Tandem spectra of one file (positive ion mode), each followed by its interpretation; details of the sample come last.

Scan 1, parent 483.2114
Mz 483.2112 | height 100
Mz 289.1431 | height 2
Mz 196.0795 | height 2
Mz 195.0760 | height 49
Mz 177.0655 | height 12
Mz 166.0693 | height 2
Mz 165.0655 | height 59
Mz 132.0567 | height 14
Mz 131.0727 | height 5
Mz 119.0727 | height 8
Ion formula probably C26H31N2O7+. RT 362 s.
Assigned peaks: m/z 483.2112 C26H31N2O7+ (precursor) | m/z 195.0760 C9H11N2O3+ | m/z 177.0655 C9H9N2O2+ | m/z 165.0655 C8H9N2O2+ | m/z 132.0567 C9H8O+• | m/z 119.0727 C8H9N+•

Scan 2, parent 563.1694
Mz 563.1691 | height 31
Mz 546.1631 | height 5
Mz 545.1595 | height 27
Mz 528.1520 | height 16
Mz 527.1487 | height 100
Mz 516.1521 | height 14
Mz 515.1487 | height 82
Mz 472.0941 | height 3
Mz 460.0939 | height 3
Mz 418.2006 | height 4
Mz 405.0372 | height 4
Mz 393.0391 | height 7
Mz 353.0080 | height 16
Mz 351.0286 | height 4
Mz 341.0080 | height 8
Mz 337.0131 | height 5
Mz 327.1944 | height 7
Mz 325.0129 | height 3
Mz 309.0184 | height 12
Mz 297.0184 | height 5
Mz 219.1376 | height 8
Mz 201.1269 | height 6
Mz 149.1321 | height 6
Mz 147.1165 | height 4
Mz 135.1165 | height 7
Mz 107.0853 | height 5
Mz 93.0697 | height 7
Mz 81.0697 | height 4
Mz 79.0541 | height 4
Mass differences fit H2O to 545.1595, 2 H2O to 527.1487. By mass alone: 149.1321 C11H17+, 135.1165 C10H15+, 93.0697 C7H9+. RT 363 s.

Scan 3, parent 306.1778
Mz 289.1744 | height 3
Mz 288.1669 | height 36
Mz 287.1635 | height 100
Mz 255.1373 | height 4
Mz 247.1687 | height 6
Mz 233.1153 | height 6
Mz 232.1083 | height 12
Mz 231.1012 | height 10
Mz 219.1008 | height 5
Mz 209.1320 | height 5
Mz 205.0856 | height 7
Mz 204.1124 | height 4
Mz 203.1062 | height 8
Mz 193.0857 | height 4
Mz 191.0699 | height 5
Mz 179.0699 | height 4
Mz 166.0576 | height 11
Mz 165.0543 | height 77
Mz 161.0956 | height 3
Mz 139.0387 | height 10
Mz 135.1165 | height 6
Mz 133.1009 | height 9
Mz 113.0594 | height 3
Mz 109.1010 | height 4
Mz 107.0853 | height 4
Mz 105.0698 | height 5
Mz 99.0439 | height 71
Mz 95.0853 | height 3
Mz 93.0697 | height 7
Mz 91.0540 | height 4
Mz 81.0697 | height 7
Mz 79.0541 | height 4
By mass alone: 139.0387 C7H7O3+, 135.1165 C10H15+, 133.1009 C10H13+, 99.0439 C5H7O2+, 93.0697 C7H9+, 81.0697 C6H9+. RT 364 s.

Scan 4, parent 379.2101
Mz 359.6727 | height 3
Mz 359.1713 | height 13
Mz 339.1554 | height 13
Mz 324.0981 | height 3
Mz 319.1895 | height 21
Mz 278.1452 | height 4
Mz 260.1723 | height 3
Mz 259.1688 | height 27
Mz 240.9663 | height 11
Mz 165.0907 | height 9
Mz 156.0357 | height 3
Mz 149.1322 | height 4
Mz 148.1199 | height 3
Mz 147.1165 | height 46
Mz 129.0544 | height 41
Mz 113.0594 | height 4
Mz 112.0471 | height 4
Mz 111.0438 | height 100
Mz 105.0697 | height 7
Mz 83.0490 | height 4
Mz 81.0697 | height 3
Likely formula C21H30O6 ([M+H]+, ion C21H31O6+). RT 364 s.
Assigned peaks: m/z 319.1895 C19H27O4+ loss of C2H4O2 | m/z 259.1688 C17H23O2+ | m/z 165.0907 C10H13O2+ | m/z 149.1322 C11H17+ | m/z 147.1165 C11H15+ | m/z 129.0544 C6H9O3+ | m/z 111.0438 C6H7O2+ | m/z 105.0697 C8H9+ | m/z 83.0490 C5H7O+

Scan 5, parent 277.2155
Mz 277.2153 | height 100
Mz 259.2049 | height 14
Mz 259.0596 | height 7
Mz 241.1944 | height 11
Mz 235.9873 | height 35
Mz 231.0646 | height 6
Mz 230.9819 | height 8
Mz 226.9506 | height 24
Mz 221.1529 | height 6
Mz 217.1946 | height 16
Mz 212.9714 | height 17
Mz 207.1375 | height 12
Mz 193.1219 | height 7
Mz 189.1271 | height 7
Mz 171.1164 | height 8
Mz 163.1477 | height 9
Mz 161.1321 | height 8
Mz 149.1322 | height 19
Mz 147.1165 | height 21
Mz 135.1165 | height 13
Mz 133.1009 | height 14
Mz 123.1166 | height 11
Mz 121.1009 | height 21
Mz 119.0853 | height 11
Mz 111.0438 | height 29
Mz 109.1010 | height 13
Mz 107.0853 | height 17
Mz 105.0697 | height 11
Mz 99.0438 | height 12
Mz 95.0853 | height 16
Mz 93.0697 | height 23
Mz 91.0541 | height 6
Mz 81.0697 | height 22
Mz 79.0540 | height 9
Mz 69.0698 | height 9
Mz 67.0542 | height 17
Ion formula C18H29O2+; adduct and structure open. RT 364 s.
Assigned peaks: m/z 277.2153 C18H29O2+ (precursor) | m/z 259.2049 C18H27O+ loss of H2O | m/z 241.1944 C18H25+ loss of 2 H2O | m/z 221.1529 C14H21O2+ loss of C4H8 | m/z 217.1946 C16H25+ loss of C2H4O2 | m/z 207.1375 C13H19O2+ loss of C5H10 | m/z 193.1219 C12H17O2+ loss of C6H12 | m/z 189.1271 C13H17O+ loss of C5H12O | m/z 163.1477 C12H19+ | m/z 161.1321 C12H17+ | m/z 149.1322 C11H17+ | m/z 147.1165 C11H15+ | m/z 135.1165 C10H15+ | m/z 133.1009 C10H13+ | m/z 123.1166 C9H15+ | m/z 121.1009 C9H13+ | m/z 119.0853 C9H11+ | m/z 111.0438 C6H7O2+ | m/z 109.1010 C8H13+ | m/z 107.0853 C8H11+ | m/z 105.0697 C8H9+ | m/z 99.0438 C5H7O2+ | m/z 95.0853 C7H11+ | m/z 93.0697 C7H9+ | m/z 91.0541 C7H7+ | m/z 81.0697 C6H9+ | m/z 79.0540 C6H7+ | m/z 69.0698 C5H9+ | m/z 67.0542 C5H7+

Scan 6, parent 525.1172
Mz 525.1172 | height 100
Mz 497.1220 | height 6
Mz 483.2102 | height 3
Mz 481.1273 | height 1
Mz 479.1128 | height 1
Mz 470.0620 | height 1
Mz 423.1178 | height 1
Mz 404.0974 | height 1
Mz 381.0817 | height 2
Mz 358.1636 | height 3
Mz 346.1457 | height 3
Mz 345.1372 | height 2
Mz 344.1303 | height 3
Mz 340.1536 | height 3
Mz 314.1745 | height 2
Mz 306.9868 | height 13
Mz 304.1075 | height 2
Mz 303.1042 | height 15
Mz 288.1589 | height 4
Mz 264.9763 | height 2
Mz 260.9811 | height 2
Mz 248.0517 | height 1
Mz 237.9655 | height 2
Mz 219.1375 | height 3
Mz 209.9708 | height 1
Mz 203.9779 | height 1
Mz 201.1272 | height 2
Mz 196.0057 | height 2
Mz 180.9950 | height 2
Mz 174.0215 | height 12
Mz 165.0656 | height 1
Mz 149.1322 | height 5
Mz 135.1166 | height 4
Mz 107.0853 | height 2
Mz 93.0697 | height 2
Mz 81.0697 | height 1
Ranked ion formulas (unconfirmed): C22H25N2O11S+ 0.24. Mass differences fit CO to 497.1220. By mass alone: 149.1322 C11H17+, 135.1166 C10H15+, 107.0853 C8H11+, 93.0697 C7H9+, 81.0697 C6H9+. RT 365 s.

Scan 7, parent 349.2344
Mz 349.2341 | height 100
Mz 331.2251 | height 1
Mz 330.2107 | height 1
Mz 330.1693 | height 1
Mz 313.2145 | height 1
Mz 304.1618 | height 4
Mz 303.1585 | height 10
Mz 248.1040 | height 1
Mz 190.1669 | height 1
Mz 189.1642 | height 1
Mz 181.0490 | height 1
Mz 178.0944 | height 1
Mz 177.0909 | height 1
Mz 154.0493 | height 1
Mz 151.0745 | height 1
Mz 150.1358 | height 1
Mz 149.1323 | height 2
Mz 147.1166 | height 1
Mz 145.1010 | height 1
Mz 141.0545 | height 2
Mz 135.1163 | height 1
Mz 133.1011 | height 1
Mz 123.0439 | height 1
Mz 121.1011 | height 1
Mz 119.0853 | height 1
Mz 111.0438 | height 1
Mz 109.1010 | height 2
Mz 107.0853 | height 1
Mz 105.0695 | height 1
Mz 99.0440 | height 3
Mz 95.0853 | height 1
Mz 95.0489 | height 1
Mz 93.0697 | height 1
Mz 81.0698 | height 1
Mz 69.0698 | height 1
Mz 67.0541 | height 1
Mass differences fit H2O to 331.2251. By mass alone: 149.1323 C11H17+, 147.1166 C11H15+, 145.1010 C11H13+, 141.0545 C7H9O3+, 135.1163 C10H15+, 133.1011 C10H13+, 123.0439 C7H7O2+, 121.1011 C9H13+, 119.0853 C9H11+, 111.0438 C6H7O2+, 109.1010 C8H13+, 107.0853 C8H11+, 105.0695 C8H9+, 99.0440 C5H7O2+, 95.0853 C7H11+, 95.0489 C6H7O+, 93.0697 C7H9+, 81.0698 C6H9+, 69.0698 C5H9+, 67.0541 C5H7+. RT 366 s.

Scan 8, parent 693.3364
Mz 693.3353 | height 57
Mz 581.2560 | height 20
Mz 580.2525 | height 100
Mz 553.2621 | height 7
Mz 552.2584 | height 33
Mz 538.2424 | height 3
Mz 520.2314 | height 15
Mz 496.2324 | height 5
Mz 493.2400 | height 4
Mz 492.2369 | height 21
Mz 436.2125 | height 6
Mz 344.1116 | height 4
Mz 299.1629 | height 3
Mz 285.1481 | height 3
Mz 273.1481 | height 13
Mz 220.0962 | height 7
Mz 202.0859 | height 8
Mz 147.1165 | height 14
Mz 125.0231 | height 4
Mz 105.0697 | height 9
By mass alone: 147.1165 C11H15+, 105.0697 C8H9+. RT 367 s.

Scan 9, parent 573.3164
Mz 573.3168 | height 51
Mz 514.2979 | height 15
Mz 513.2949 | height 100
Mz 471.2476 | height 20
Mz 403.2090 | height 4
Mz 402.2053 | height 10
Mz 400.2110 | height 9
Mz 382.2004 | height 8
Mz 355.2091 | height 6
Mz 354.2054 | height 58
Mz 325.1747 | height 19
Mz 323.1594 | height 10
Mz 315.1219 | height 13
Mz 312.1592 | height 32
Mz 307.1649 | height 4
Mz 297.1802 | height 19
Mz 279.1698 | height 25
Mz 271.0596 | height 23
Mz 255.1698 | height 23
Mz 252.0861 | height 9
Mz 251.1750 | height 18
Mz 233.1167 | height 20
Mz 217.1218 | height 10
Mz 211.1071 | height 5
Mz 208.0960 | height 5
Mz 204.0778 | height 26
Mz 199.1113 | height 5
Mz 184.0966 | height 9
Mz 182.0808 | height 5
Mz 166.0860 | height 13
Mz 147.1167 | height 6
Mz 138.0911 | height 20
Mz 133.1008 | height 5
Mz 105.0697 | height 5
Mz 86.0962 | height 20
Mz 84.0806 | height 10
Likely formula C31H44N2O8 ([M+H]+, ion C31H45N2O8+). RT 369 s.
Assigned peaks: m/z 573.3168 C31H45N2O8+ (precursor) | m/z 513.2949 C29H41N2O6+ loss of C2H4O2 | m/z 471.2476 C26H35N2O6+ | m/z 400.2110 C23H30NO5+ | m/z 382.2004 C23H28NO4+ | m/z 354.2054 C22H28NO3+ | m/z 325.1747 C16H25N2O5+ | m/z 323.1594 C16H23N2O5+ | m/z 315.1219 C18H19O5+ | m/z 312.1592 C19H22NO3+ | m/z 307.1649 C16H23N2O4+ | m/z 297.1802 C15H25N2O4+ | m/z 279.1698 C15H23N2O3+ | m/z 271.0596 C15H11O5+ | m/z 255.1698 C13H23N2O3+ | m/z 252.0861 C12H14NO5+ | m/z 251.1750 C14H23N2O2+ | m/z 233.1167 C14H17O3+ | m/z 217.1218 C14H17O2+ | m/z 211.1071 C10H15N2O3+ | m/z 208.0960 C11H14NO3+ | m/z 204.0778 C12H12O3+• | m/z 199.1113 C14H15O+ | m/z 184.0966 C9H14NO3+ | m/z 182.0808 C9H12NO3+ | m/z 166.0860 C9H12NO2+ | m/z 147.1167 C11H15+ | m/z 138.0911 C8H12NO+ | m/z 133.1008 C10H13+ | m/z 105.0697 C8H9+ | m/z 86.0962 C5H12N+ | m/z 84.0806 C5H10N+

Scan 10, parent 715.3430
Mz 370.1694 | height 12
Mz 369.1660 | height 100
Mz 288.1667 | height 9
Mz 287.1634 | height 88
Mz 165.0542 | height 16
Ion formula probably C40H52NaO10+. RT 369 s.
Assigned peaks: m/z 369.1660 C20H26NaO5+ | m/z 287.1634 C18H23O3+ | m/z 165.0542 C9H9O3+

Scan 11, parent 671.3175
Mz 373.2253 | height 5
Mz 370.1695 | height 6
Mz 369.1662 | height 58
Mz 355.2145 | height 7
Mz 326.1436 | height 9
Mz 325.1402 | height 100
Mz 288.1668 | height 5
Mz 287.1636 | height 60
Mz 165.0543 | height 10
Ion formula probably C38H48NaO9+. RT 370 s.
Assigned peaks: m/z 369.1662 C20H26NaO5+ | m/z 325.1402 C18H22NaO4+ | m/z 287.1636 C18H23O3+ | m/z 165.0543 C9H9O3+

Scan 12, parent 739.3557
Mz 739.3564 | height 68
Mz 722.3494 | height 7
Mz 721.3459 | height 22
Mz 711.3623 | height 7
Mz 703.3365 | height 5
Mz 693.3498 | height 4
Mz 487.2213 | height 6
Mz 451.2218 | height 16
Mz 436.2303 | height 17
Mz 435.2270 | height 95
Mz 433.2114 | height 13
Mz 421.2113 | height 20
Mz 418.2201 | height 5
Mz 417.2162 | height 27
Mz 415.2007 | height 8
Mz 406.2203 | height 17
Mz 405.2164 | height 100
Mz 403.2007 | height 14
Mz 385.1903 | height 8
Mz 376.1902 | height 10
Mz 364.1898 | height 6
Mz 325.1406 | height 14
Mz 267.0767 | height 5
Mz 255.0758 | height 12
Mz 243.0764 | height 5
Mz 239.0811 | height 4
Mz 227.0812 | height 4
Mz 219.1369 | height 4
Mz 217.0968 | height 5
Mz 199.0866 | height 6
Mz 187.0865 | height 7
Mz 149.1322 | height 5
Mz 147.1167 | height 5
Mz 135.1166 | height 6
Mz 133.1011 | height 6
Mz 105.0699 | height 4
Ranked ion formulas (unconfirmed): C41H50F3N2O7+ 0.85; C41H52N2NaO9+ 0.14. If right, neutral C41H49F3N2O7, [M+H]+. Under C41H50F3N2O7+: peaks explained: 721.3459 C41H48F3N2O6+, 711.3623 C40H50F3N2O6+, 703.3365 C41H46F3N2O5+, 693.3498 C40H48F3N2O5+, 255.0758 C14H11N2O3+, 239.0811 C14H11N2O2+, 219.1369 C14H19O2+, 217.0968 C12H13N2O2+, 149.1322 C11H17+, 147.1167 C11H15+, 135.1166 C10H15+. Mass differences fit H2O to 721.3459. RT 372 s.

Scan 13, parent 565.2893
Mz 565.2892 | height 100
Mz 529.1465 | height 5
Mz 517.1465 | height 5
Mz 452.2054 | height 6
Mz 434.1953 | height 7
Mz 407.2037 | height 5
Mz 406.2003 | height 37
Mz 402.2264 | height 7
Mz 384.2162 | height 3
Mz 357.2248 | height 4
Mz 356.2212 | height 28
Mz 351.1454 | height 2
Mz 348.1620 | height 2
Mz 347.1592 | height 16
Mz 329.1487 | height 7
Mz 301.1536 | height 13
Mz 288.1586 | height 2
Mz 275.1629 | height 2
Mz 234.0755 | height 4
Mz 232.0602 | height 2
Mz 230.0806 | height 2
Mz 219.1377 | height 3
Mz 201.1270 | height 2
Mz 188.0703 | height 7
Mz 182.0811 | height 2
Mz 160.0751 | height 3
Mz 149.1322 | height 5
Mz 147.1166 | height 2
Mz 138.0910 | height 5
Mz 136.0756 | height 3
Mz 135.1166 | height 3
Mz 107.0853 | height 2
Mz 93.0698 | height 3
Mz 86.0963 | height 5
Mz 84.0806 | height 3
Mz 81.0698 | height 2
Ranked ion formulas (unconfirmed): C32H41N2O7+ 0.85. If right, neutral C32H40N2O7, [M+H]+. Under C32H41N2O7+: main product ions: 452.2054 C26H30NO6+, 434.1953 C26H28NO5+, 406.2003 C25H28NO4+, 402.2264 C23H32NO5+, 384.2162 C23H30NO4+, 356.2212 C22H30NO3+, 347.1592 C18H23N2O5+, 329.1487 C18H21N2O4+, 301.1536 C17H21N2O3+, 288.1586 C17H22NO3+, 275.1629 C17H23O3+, 234.0755 C12H12NO4+, 232.0602 C12H10NO4+, 230.0806 C13H12NO3+, 219.1377 C14H19O2+, 201.1270 C14H17O+, 188.0703 C11H10NO2+, 182.0811 C9H12NO3+, 160.0751 C10H10NO+, 149.1322 C11H17+, 147.1166 C11H15+, 138.0910 C8H12NO+, 136.0756 C8H10NO+, 135.1166 C10H15+, 107.0853 C8H11+, 93.0698 C7H9+, 86.0963 C5H12N+, 84.0806 C5H10N+, 81.0698 C6H9+. RT 374 s.

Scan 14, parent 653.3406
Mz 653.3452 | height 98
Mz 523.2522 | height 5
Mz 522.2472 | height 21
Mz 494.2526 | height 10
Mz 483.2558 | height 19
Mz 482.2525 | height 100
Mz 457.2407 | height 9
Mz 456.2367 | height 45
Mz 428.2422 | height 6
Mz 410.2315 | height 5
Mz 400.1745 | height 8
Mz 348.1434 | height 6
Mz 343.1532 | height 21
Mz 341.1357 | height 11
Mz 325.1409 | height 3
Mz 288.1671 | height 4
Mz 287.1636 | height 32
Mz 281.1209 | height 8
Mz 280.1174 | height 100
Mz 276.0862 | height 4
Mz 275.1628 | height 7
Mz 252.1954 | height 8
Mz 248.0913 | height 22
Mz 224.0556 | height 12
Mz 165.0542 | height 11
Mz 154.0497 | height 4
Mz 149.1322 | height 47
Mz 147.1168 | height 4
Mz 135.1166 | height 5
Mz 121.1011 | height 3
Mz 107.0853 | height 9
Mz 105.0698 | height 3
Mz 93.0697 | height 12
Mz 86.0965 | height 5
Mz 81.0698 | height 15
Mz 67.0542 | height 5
By mass alone: 149.1322 C11H17+, 107.0853 C8H11+, 93.0697 C7H9+, 86.0965 C5H12N+, 81.0698 C6H9+, 67.0542 C5H7+. RT 376 s.

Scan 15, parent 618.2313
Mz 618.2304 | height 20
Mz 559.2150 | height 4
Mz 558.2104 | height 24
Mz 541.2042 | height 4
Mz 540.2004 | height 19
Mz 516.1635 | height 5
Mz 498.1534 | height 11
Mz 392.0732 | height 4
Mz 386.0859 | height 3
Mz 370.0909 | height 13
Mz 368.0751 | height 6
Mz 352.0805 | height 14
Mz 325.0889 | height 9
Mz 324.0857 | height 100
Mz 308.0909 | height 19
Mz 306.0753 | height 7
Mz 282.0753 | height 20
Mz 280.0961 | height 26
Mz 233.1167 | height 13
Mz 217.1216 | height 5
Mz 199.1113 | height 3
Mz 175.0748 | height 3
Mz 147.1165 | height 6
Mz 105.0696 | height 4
Ranked ion formulas (unconfirmed): C34H36NO10+ 0.76. If right, neutral C34H35NO10, [M+H]+. Under C34H36NO10+: peaks explained: 558.2104 C32H32NO8+, 540.2004 C32H30NO7+, 516.1635 C29H26NO8+, 498.1534 C29H24NO7+, 370.0909 C19H16NO7+, 368.0751 C19H14NO7+, 352.0805 C19H14NO6+, 324.0857 C18H14NO5+, 308.0909 C18H14NO4+, 306.0753 C18H12NO4+, 282.0753 C16H12NO4+, 280.0961 C17H14NO3+, 233.1167 C14H17O3+, 217.1216 C14H17O2+, 147.1165 C11H15+. Mass differences fit C2H4O2 to 558.2104. RT 377 s.

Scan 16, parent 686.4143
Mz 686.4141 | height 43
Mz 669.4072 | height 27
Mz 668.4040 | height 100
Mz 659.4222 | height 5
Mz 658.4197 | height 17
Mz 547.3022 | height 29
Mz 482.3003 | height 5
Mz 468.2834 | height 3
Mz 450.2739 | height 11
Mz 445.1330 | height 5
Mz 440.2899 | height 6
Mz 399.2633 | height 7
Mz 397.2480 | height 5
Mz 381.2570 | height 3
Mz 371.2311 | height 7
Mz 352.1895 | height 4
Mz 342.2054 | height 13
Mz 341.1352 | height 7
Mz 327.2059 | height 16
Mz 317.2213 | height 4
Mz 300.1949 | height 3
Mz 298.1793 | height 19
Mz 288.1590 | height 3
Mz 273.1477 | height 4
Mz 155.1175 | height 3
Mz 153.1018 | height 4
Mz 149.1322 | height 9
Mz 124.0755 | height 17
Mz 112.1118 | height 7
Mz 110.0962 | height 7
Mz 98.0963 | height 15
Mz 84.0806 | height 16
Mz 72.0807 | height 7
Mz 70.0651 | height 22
Ranked ion formulas (unconfirmed): C41H56N3O6+ 0.61. If right, neutral C41H55N3O6, [M+H]+. Under C41H56N3O6+: fragment formulas: 668.4040 C41H54N3O5+, 658.4197 C40H56N3O5+, 482.3003 C28H40N3O4+, 450.2739 C27H36N3O3+, 440.2899 C26H38N3O3+, 399.2633 C24H35N2O3+, 397.2480 C24H33N2O3+, 371.2311 C22H31N2O3+, 352.1895 C22H26NO3+, 342.2054 C21H28NO3+, 327.2059 C20H27N2O2+, 317.2213 C19H29N2O2+, 298.1793 C19H24NO2+, 149.1322 C11H17+, 124.0755 C7H10NO+, 112.1118 C7H14N+, 110.0962 C7H12N+, 98.0963 C6H12N+, 84.0806 C5H10N+, 72.0807 C4H10N+, 70.0651 C4H8N+. Mass differences fit H2O to 668.4040, CO to 658.4197. RT 379 s.

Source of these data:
Organism or sample type: Alternaria
Mass spectrometer: Q Exactive
Study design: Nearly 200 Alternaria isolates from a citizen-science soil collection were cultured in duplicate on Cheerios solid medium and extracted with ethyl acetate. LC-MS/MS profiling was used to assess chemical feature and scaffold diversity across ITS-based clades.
Extract: ethyl acetate
Method: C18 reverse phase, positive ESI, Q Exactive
Time: 3 weeks
Material: fungal culture extract
Data set: Chemical and Genetic Fungal Diversity
MassIVE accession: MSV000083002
